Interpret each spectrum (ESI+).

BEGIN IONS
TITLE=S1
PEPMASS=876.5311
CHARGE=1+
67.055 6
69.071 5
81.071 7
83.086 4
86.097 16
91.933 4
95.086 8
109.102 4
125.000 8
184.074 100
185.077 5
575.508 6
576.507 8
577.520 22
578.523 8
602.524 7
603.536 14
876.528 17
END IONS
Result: Low-mass fragments fit 95.086 C7H11+, 86.097 C5H12N+, 81.071 C6H9+, 67.055 C5H7+. Observed at 8.4 min.

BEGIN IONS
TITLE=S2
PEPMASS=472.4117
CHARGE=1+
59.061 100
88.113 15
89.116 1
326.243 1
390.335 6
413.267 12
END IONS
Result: Low-mass fragments fit 88.113 C5H14N+, 59.061 C2H7N2+. Formula candidates: C26H54N3O4+ (75% of fragment height). Observed at 6.5 min.

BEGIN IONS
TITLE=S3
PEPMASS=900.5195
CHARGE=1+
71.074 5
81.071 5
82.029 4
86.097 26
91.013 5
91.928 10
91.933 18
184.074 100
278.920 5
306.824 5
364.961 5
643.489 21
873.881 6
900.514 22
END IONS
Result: Low-mass fragments fit 86.097 C5H12N+, 81.071 C6H9+. Observed at 7.8 min.

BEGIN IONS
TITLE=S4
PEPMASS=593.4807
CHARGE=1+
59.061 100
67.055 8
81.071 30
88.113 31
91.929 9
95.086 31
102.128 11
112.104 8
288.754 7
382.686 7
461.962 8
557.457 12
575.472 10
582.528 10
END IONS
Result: Ion formula probably C36H65O6+. Another ion of the same compound would help confirm this. Much of the strong signal is not assigned to this ion. Observed at 6.0 min.

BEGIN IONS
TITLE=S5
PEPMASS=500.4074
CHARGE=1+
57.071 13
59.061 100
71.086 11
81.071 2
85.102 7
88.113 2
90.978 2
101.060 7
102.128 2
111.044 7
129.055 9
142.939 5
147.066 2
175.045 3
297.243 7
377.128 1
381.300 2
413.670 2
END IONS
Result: Low-mass fragments fit 85.102 C6H13+, 71.086 C5H11+, 59.061 C2H7N2+, 57.071 C4H9+. Formula candidates: C27H54N3O5+ (81% of fragment height). Observed at 6.6 min.

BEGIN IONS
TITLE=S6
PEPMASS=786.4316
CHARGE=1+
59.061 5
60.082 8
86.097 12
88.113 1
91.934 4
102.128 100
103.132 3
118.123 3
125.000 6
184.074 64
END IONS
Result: Low-mass fragments fit 102.128 C6H16N+, 86.097 C5H12N+, 60.082 C3H10N+. Observed at 5.4 min.

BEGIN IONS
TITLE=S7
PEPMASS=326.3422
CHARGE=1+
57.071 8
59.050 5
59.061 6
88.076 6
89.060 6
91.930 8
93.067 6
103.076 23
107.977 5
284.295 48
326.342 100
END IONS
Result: Ion formula probably C21H44NO+. (p = 0.87). Observed at 7.7 min.
Peak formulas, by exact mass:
  326.342: C21H44NO+ (precursor)
  284.295: C18H38NO+ (C3H6 lost)
  88.076: C4H10NO+
  59.050: C3H7O+
  57.071: C4H9+
Possible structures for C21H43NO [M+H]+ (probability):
  N-propyloctadecanamide, CCCCCCCCCCCCCCCCCC(=O)NCCC: 17%
  N-propan-2-yloctadecanamide, CCCCCCCCCCCCCCCCCC(=O)NC(C)C: 10%
  something else: 73%

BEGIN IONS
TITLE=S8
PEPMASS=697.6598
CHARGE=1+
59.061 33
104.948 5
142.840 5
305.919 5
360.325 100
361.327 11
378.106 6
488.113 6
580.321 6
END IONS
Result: Ion formula probably C44H86N2NaO2+. (p = 0.64). Observed at 8.2 min.
Peak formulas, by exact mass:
  360.325: C22H43NNaO+
  59.061: C2H7N2+

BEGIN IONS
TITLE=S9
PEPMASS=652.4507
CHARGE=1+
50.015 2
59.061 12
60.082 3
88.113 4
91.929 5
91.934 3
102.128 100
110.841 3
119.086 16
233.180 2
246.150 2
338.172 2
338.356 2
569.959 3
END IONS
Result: Low-mass fragments fit 119.086 C9H11+, 102.128 C6H16N+, 59.061 C2H7N2+. Observed at 9.4 min.

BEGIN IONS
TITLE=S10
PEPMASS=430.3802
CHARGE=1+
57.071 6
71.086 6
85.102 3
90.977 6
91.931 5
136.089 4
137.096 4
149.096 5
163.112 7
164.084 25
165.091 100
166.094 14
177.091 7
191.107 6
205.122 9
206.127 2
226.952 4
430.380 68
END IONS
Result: Low-mass fragments fit 71.086 C5H11+, 57.071 C4H9+. Formula candidates: C27H48N3O+ (76% of fragment height). Observed at 9.8 min.

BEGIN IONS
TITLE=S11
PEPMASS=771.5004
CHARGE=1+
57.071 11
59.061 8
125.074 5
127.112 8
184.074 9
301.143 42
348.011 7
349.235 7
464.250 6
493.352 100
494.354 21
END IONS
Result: Low-mass fragments fit 59.061 C2H7N2+, 57.071 C4H9+. Observed at 8.6 min.

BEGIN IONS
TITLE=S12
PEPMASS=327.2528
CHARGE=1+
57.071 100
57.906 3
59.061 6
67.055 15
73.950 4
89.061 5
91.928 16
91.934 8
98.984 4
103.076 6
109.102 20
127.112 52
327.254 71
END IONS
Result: Ion formula probably C19H35O4+. Observed at 10.6 min.
Peak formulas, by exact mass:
  327.254: C19H35O4+ (precursor)
  127.112: C8H15O+
  109.102: C8H13+
  103.076: C5H11O2+
  67.055: C5H7+
  57.071: C4H9+

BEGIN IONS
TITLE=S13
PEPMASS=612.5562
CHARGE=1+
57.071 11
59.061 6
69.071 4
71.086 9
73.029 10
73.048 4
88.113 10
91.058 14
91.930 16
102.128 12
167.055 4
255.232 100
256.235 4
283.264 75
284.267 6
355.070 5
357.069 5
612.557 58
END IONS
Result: C37H74NO5+; most likely C37H74NO5 as [M]+. No structure assigned. (p = 0.82). Observed at 11.1 min.
Peak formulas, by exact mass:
  612.557: C37H74NO5+ (precursor)
  283.264: C18H35O2+
  255.232: C16H31O2+
  102.128: C6H16N+
  88.113: C5H14N+
  73.029: C3H5O2+
  71.086: C5H11+
  57.071: C4H9+
Possible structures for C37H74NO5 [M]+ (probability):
  CCCCCCCCCCCCCCCC(=O)OCC[N+](C)(CCO)CCOC(=O)CCCCCCCCCCCCC (in silico): 18%
  something else: 82%

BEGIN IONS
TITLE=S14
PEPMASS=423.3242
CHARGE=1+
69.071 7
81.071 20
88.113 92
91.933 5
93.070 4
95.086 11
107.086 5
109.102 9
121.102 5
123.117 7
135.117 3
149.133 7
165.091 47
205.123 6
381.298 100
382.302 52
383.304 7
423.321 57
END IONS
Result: Low-mass fragments fit 149.133 C11H17+, 123.117 C9H15+, 109.102 C8H13+, 95.086 C7H11+, 88.113 C5H14N+, 81.071 C6H9+, 69.071 C5H9+. Observed at 6.6 min.

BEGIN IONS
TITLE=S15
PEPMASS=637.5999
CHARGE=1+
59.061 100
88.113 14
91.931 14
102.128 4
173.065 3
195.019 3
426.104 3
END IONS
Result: Low-mass fragments fit 88.113 C5H14N+, 59.061 C2H7N2+. Observed at 9.5 min.

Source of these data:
Source: Homo sapiens
MS platform: Q-Exactive
Preparation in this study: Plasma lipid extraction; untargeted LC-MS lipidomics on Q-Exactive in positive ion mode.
Material: plasma
Method: positive mode LC-MS, Q-Exactive
Clinical group: early-stage lung cancer
Dataset: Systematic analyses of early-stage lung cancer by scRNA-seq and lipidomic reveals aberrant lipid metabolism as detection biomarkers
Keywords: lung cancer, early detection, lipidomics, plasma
